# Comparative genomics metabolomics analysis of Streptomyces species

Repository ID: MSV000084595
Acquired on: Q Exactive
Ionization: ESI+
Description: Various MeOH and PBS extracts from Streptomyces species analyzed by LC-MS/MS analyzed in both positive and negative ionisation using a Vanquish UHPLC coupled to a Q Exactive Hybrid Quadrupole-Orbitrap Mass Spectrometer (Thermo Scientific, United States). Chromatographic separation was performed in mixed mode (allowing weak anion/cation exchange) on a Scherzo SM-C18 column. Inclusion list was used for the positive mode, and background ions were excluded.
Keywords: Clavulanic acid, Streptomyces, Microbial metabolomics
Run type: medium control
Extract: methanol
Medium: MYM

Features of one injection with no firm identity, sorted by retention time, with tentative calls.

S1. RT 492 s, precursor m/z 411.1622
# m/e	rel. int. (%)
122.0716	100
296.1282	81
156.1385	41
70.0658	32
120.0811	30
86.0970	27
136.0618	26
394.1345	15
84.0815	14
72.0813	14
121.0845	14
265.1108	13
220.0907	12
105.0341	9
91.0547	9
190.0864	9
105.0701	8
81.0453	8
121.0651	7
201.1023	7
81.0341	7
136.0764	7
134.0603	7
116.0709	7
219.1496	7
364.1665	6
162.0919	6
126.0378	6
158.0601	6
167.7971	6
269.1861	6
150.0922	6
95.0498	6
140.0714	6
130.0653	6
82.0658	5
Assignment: Small ions: 156.1385 C9H18NO+, 140.0714 C7H10NO2+, 136.0764 C8H10NO+, 136.0618 C5H6N5+, 130.0653 C9H8N+, 122.0716 C6H8N3+, 121.0651 C8H9O+, 120.0811 C8H10N+, 116.0709 C5H10NO2+, 105.0701 C8H9+, 95.0498 C6H7O+, 91.0547 C7H7+, 86.0970 C5H12N+, 82.0658 C5H8N+, 81.0453 C4H5N2+, 81.0341 C5H5O+, 72.0813 C4H10N+. Possible markers: 136.0618 (protonated adenine), 120.0811 (phenylalanine immonium), 86.0970 (leucine or isoleucine immonium). No formula scored well. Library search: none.

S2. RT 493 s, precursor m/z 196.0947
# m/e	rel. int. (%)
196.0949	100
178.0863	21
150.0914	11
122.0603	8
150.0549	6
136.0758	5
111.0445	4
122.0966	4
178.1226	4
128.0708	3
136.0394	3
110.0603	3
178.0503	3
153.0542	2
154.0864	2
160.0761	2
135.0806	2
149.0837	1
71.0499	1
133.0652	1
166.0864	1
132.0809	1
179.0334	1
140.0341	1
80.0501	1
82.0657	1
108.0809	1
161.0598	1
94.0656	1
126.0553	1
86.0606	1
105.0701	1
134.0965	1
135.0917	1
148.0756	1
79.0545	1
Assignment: Tentative composition C8H15NNaO3+. Another ion of the same compound would help confirm this.

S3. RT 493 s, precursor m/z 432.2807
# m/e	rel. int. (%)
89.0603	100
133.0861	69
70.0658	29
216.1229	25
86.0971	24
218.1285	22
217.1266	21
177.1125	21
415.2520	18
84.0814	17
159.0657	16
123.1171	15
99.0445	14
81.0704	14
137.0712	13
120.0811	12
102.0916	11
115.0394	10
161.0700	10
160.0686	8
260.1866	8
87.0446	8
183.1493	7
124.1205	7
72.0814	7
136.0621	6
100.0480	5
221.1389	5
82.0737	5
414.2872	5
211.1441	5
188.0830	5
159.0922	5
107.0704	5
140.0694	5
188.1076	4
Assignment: Tentative composition C18H42NO10+.
Peaks:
  70.0658 C4H8N+
  72.0814 C4H10N+
  81.0704 C6H9+
  84.0814 C5H10N+
  86.0971 C5H12N+
  87.0446 C4H7O2+
  89.0603 C4H9O2+
  99.0445 C5H7O2+
  102.0916 C5H12NO+
  107.0704 C4H11O3+
  115.0394 C5H7O3+
  120.0811 C8H10N+
  123.1171 C9H15+
  133.0861 C6H13O3+
  159.0657 C7H11O4+
  177.1125 C8H17O4+
  188.1076 C12H14NO+
  216.1229 C10H18NO4+
  221.1389 C10H21O5+

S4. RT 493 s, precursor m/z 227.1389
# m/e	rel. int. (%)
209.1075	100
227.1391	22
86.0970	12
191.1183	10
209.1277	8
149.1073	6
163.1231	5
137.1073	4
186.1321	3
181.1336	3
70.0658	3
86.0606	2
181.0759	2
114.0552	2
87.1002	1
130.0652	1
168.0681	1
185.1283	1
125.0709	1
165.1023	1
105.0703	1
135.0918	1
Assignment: Tentative composition C11H19N2O3+. Some main peaks are unassigned, so the spectrum may be mixed.

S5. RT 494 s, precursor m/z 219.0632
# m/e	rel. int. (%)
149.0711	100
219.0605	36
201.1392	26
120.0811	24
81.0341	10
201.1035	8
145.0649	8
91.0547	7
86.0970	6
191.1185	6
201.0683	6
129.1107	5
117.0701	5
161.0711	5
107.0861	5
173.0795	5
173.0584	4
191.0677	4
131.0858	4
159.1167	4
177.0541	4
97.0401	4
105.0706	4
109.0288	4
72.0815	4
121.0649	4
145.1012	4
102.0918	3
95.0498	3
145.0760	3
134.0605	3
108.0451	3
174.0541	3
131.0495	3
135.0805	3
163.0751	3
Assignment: Small ions: 117.0701 C9H9+, 91.0547 C7H7+, 86.0970 C5H12N+, 81.0341 C5H5O+. No formula scored well. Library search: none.

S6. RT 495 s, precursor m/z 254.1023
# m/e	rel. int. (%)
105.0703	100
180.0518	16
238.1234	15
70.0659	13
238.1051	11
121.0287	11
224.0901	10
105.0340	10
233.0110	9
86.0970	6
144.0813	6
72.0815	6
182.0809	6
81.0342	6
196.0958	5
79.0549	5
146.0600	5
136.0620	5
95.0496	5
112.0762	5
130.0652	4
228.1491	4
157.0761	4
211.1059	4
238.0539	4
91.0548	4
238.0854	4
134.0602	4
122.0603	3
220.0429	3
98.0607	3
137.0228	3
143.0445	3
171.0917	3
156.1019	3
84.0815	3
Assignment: Tentative composition C12H16NO5+.
Peaks:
  70.0659 C4H8N+
  72.0815 C4H10N+
  79.0549 C6H7+
  81.0342 C5H5O+
  86.0970 C5H12N+
  95.0496 C6H7O+
  105.0340 C7H5O+
  105.0703 C8H9+
  112.0762 C6H10NO+
  121.0287 C7H5O2+
  130.0652 C9H8N+
  144.0813 C10H10N+
  146.0600 C9H8NO+
  182.0809 C9H12NO3+

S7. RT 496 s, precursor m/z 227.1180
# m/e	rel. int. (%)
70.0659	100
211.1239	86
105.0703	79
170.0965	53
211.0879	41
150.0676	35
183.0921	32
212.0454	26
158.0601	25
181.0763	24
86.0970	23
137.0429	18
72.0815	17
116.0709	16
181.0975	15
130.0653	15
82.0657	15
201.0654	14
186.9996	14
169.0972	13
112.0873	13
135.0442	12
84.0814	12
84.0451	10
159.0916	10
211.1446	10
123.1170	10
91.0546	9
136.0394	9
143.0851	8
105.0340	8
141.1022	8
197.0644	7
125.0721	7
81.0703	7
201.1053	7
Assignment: Tentative composition C14H15N2O+.
Peaks:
  70.0659 C4H8N+
  72.0815 C4H10N+
  81.0703 C6H9+
  82.0657 C5H8N+
  84.0451 C4H6NO+
  84.0814 C5H10N+
  91.0546 C7H7+
  105.0340 C7H5O+
  105.0703 C8H9+
  125.0721 C6H9N2O+
  130.0653 C9H8N+
  143.0851 C11H11+
  158.0601 C10H8NO+
  159.0916 C10H11N2+
  170.0965 C12H12N+
  181.0763 C12H9N2+
  183.0921 C12H11N2+
  211.0879 C13H11N2O+

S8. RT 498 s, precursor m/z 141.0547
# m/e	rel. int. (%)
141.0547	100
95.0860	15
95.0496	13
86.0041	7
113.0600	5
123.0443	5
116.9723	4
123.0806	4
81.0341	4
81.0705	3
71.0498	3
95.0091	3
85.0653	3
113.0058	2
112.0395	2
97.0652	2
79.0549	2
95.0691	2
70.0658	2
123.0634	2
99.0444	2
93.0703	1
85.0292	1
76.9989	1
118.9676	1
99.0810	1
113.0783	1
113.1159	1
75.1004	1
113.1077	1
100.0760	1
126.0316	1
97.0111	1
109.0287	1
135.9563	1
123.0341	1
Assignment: Mass differences fit H2O to 123.0443, CO to 113.0600, CH2O2 to 95.0496, C2H4O2 to 81.0341. Small ions: 123.0443 C7H7O2+, 113.0600 C6H9O2+, 112.0395 C5H6NO2+, 99.0444 C5H7O2+, 97.0652 C6H9O+, 95.0496 C6H7O+, 93.0703 C7H9+, 85.0653 C5H9O+, 81.0705 C6H9+, 81.0341 C5H5O+, 79.0549 C6H7+, 71.0498 C4H7O+. No formula scored well. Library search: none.

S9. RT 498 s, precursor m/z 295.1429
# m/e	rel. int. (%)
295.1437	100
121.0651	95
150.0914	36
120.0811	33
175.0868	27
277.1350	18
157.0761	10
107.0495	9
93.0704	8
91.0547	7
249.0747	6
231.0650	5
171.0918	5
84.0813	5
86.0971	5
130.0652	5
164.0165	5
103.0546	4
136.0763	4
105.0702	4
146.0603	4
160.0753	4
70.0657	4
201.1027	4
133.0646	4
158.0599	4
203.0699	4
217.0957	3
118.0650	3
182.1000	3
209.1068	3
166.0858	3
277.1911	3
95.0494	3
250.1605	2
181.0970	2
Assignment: C18H19N2O2+; most likely C18H18N2O2 as [M+H]+. No structure assigned.
Structure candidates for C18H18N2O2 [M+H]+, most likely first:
  O=C(CNCCc1ccc(O)cc1)c1c[nH]c2ccccc12 (in silico), p=22%
  none of these, p=78%
Peaks:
  70.0657 C4H8N+
  84.0813 C5H10N+
  86.0971 C5H12N+
  91.0547 C7H7+
  93.0704 C7H9+
  103.0546 C8H7+
  105.0702 C8H9+
  107.0495 C7H7O+
  120.0811 C8H10N+
  121.0651 C8H9O+
  130.0652 C9H8N+
  136.0763 C8H10NO+
  146.0603 C9H8NO+
  150.0914 C9H12NO+
  157.0761 C10H9N2+
  160.0753 C10H10NO+
  171.0918 C11H11N2+
  175.0868 C10H11N2O+
  277.1350 C18H17N2O+
  295.1437 precursor

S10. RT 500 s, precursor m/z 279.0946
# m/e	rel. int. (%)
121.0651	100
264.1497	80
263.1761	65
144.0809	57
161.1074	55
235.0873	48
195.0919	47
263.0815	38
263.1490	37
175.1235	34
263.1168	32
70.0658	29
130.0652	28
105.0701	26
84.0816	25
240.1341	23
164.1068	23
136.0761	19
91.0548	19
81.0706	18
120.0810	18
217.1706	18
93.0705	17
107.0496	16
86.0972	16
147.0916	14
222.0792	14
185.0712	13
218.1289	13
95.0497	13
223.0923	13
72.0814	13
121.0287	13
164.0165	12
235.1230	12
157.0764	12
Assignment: Small ions: 147.0916 C9H11N2+, 136.0761 C8H10NO+, 121.0651 C8H9O+, 120.0810 C8H10N+, 107.0496 C7H7O+, 95.0497 C6H7O+, 93.0705 C7H9+, 91.0548 C7H7+, 81.0706 C6H9+, 72.0814 C4H10N+, 70.0658 C4H8N+. Possible markers: 136.0761 (tyrosine immonium), 120.0810 (phenylalanine immonium), 91.0548 (benzyl or tropylium). No formula scored well. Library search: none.

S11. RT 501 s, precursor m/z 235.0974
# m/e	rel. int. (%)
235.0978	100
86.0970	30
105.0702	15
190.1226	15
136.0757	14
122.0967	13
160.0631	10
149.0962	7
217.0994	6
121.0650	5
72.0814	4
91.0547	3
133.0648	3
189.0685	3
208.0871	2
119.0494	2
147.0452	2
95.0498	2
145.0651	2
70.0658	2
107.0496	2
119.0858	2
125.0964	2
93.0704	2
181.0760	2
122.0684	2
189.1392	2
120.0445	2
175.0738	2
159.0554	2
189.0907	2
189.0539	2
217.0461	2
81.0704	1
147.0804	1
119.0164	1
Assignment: Mass differences fit C3H2O3 to 149.0962. Small ions: 149.0962 C10H13O+, 125.0964 C8H13O+, 121.0650 C8H9O+, 119.0858 C9H11+, 107.0496 C7H7O+, 105.0702 C8H9+, 95.0498 C6H7O+, 93.0704 C7H9+, 91.0547 C7H7+, 86.0970 C5H12N+, 72.0814 C4H10N+, 70.0658 C4H8N+. Possible markers: 86.0970 (leucine or isoleucine immonium). No formula scored well. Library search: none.

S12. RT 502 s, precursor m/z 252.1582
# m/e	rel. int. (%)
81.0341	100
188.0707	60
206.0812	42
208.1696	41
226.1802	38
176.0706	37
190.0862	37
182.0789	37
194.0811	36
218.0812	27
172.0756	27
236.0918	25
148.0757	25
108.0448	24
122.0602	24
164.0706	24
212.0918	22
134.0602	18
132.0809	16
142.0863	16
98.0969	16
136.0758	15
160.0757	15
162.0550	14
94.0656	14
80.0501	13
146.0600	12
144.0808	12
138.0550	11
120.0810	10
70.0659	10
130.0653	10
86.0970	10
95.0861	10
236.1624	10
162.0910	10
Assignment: Mass differences fit CO2 to 208.1696. Small ions: 142.0863 C7H12NO2+, 138.0550 C7H8NO2+, 136.0758 C8H10NO+, 132.0809 C9H10N+, 122.0602 C7H8NO+, 120.0810 C8H10N+, 108.0448 C6H6NO+, 98.0969 C6H12N+, 95.0861 C7H11+, 94.0656 C6H8N+, 86.0970 C5H12N+, 81.0341 C5H5O+, 80.0501 C5H6N+. Possible markers: 136.0758 (tyrosine immonium). No formula scored well. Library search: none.

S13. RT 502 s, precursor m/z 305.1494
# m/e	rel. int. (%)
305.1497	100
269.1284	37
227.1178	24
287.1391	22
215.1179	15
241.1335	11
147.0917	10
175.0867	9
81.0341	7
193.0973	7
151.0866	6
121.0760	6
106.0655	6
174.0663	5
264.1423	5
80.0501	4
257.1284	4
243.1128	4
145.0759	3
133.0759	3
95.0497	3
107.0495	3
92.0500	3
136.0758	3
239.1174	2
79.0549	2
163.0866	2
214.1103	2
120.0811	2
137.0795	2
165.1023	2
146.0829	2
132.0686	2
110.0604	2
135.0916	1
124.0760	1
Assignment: Tentative composition C16H21N2O4+. This scan alone may not settle the call.
Structure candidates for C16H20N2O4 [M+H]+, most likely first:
  OCC1C(O)C(O)C(O)c2nc(CCc3ccccc3)cn21, p=11%
  none of these, p=89%
Peaks:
  79.0549 C6H7+
  80.0501 C5H6N+
  81.0341 C5H5O+
  92.0500 C6H6N+
  95.0497 C6H7O+
  106.0655 C7H8N+
  107.0495 C7H7O+
  110.0604 C6H8NO+
  120.0811 C8H10N+
  121.0760 C7H9N2+
  133.0759 C8H9N2+
  136.0758 C8H10NO+
  145.0759 C9H9N2+
  147.0917 C9H11N2+
  151.0866 C8H11N2O+
  163.0866 C9H11N2O+
  165.1023 C9H13N2O+
  175.0867 C10H11N2O+
  193.0973 C10H13N2O2+
  215.1179 C13H15N2O+
  227.1178 C14H15N2O+
  239.1174 C15H15N2O+
  241.1335 C15H17N2O+
  243.1128 C14H15N2O2+
  257.1284 C15H17N2O2+
  269.1284 C16H17N2O2+
  287.1391 C16H19N2O3+
  305.1497 precursor

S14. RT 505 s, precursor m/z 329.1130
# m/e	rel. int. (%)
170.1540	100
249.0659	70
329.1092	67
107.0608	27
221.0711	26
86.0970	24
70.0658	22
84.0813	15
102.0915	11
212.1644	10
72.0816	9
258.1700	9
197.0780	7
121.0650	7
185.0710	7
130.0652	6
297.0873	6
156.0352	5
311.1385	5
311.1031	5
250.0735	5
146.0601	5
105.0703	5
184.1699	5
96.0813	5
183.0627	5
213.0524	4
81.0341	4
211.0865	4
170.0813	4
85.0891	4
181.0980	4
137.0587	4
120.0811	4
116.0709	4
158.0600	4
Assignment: Small ions: 130.0652 C9H8N+, 121.0650 C8H9O+, 107.0608 C6H7N2+, 102.0915 C5H12NO+, 86.0970 C5H12N+, 84.0813 C5H10N+, 70.0658 C4H8N+. Possible markers: 86.0970 (leucine or isoleucine immonium), 70.0658 (proline immonium). No formula scored well. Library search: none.

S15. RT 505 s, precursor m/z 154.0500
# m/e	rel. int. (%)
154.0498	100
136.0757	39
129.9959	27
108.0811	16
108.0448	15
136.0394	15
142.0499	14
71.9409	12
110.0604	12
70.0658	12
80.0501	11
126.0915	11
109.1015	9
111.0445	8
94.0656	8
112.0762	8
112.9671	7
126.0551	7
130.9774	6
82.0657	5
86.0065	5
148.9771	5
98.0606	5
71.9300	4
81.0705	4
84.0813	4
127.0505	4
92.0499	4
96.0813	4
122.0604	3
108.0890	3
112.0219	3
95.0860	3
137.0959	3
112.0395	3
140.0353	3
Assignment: C7H8NO3+; most likely C7H7NO3 as [M+H]+. No structure assigned.

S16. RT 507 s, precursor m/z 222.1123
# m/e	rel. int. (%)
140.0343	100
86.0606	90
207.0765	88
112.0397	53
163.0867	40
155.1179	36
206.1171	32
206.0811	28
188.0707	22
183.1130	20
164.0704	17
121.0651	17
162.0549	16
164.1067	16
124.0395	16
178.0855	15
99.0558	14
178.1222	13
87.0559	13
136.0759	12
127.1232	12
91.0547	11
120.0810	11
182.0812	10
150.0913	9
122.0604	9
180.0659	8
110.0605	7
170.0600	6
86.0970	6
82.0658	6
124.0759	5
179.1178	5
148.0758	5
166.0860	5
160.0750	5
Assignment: C12H16NO3+; most likely C12H15NO3 as [M+H]+. No structure assigned.
Peaks:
  82.0658 C5H8N+
  86.0606 C4H8NO+
  86.0970 C5H12N+
  91.0547 C7H7+
  110.0605 C6H8NO+
  112.0397 C5H6NO2+
  120.0810 C8H10N+
  121.0651 C8H9O+
  122.0604 C7H8NO+
  124.0395 C6H6NO2+
  124.0759 C7H10NO+
  136.0759 C8H10NO+
  140.0343 C6H6NO3+
  148.0758 C9H10NO+
  150.0913 C9H12NO+
  160.0750 C10H10NO+
  162.0549 C9H8NO2+
  164.0704 C9H10NO2+
  164.1067 C10H14NO+
  166.0860 C9H12NO2+
  170.0600 C11H8NO+
  178.1222 C11H16NO+
  180.0659 C9H10NO3+
  182.0812 C9H12NO3+
  188.0707 C11H10NO2+
  206.0811 C11H12NO3+
